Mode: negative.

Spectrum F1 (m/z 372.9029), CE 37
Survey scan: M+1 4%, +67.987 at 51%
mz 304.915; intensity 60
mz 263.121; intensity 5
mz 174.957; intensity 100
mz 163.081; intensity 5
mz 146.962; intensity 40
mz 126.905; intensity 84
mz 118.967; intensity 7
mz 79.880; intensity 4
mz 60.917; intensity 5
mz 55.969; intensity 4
Likely inorganic or metal-containing ion. Confidence 0.80. RT = 1757 s

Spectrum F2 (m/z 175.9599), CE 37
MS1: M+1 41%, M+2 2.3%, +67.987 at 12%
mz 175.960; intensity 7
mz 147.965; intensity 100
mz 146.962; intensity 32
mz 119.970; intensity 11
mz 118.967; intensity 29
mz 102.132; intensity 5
Likely inorganic or metal-containing ion. Confidence 0.80. RT = 1762 s

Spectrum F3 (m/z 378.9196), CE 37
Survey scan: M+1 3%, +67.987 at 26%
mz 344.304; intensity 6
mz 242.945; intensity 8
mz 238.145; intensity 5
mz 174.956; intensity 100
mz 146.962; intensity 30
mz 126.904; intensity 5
Likely inorganic or metal-containing ion. Confidence 0.80. RT = 1769 s

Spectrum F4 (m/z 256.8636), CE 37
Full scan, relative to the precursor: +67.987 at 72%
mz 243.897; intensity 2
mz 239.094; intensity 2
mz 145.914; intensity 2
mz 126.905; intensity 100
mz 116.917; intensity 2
Likely inorganic or metal-containing ion. Confidence 0.65. RT = 1766 s

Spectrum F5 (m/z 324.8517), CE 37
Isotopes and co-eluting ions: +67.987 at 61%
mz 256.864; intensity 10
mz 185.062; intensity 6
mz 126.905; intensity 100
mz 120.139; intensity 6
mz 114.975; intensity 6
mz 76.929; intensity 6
Likely inorganic or metal-containing ion. Confidence 0.65. RT = 1763 s

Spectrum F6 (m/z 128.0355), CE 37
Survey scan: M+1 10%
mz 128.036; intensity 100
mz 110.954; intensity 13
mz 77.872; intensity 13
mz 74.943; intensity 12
Ion formula probably C5H6NO3-. RT = 1764 s

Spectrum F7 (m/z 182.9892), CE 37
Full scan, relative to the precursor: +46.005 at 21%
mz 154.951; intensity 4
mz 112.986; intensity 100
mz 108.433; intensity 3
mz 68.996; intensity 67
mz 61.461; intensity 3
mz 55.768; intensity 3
The ion is C3HF6O2-. Confidence 0.95. RT = 1763 s.
Peaks: m/z 68.996 CF3-; m/z 112.986 C2F3O2-

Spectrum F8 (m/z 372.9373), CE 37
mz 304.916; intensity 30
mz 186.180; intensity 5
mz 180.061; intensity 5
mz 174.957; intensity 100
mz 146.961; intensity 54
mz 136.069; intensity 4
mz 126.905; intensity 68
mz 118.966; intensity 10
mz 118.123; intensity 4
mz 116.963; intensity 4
Likely inorganic or metal-containing ion. Confidence 0.80. The spectrum may be mixed. RT = 1768 s

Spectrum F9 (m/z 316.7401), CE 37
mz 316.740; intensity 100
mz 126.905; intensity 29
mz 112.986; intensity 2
Likely inorganic or metal-containing ion. Confidence 0.80. RT = 1760 s

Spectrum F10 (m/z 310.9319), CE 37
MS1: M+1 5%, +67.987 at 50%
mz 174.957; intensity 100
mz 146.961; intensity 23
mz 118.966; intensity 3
Likely inorganic or metal-containing ion. Confidence 0.80. RT = 1771 s

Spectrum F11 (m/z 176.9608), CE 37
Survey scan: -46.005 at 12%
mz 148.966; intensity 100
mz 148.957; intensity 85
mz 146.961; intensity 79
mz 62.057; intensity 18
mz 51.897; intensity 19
Likely inorganic or metal-containing ion. Confidence 0.65. RT = 1761 s

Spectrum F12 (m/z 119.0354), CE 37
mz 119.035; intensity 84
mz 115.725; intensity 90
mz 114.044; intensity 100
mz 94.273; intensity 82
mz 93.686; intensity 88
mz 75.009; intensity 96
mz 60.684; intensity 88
The ion is C4H7O4-. This scan alone may not settle the call. Some main peaks are unassigned, so the spectrum may be mixed. RT = 1765 s

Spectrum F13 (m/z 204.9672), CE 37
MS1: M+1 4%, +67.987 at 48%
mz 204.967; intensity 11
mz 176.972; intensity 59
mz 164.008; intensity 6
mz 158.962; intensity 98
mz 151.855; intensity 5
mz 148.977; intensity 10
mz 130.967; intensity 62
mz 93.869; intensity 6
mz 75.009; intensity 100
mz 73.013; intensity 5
Likely inorganic or metal-containing ion. Confidence 0.80. RT = 1758 s

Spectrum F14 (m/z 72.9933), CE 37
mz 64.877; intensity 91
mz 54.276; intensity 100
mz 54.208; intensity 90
The ion is C2HO3-. This scan alone may not settle the call. Some main peaks are unassigned, so the spectrum may be mixed. RT = 1767 s

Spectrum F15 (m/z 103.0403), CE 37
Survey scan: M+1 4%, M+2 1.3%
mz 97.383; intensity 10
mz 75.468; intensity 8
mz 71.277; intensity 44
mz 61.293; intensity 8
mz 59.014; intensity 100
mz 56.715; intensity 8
The ion is C4H7O3-. This scan alone may not settle the call. Confidence 0.98. RT = 1771 s.
Peaks: m/z 59.014 C2H3O2-

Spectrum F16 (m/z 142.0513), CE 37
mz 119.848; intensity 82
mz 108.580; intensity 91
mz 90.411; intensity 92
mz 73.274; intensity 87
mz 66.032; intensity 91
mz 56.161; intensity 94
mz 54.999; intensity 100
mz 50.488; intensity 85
Ion C6H8NO3-, likely [M-H]- of C6H9NO3; structure open. Some main peaks are unassigned, so the spectrum may be mixed. RT = 1768 s

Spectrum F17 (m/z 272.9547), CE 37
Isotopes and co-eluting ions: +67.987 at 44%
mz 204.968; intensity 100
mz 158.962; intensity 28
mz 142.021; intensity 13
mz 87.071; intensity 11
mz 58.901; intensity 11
Likely inorganic or metal-containing ion. Confidence 0.65. RT = 1764 s

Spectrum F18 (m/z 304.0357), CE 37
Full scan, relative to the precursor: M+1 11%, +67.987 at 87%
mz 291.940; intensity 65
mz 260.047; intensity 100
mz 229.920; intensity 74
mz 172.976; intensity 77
Likely inorganic or metal-containing ion. Confidence 0.65. RT = 1767 s

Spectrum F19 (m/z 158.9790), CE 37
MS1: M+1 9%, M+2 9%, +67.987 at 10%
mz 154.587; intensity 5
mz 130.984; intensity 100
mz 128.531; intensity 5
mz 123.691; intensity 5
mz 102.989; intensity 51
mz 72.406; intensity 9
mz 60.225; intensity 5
Reads as magnesium adduct ion (MgC3H3O6-). Confidence 0.86. RT = 1764 s

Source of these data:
Source: Mus musculus
Acquired on: Thermo Q Exactive Plus Orbitrap
Study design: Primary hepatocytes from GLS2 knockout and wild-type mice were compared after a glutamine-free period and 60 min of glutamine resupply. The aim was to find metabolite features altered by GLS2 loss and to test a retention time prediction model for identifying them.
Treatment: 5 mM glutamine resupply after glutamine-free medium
Material: primary hepatocytes
Time: 60 min after glutamine
Genotype: wild type
Sample metadata: chromatography: Other; HILICpak VT50 2D column (150 mm x 2.0 mm, 5 µm particle size, Shodex, Japan)
Data set: GLS2KO vs WT mouse hepatocytes
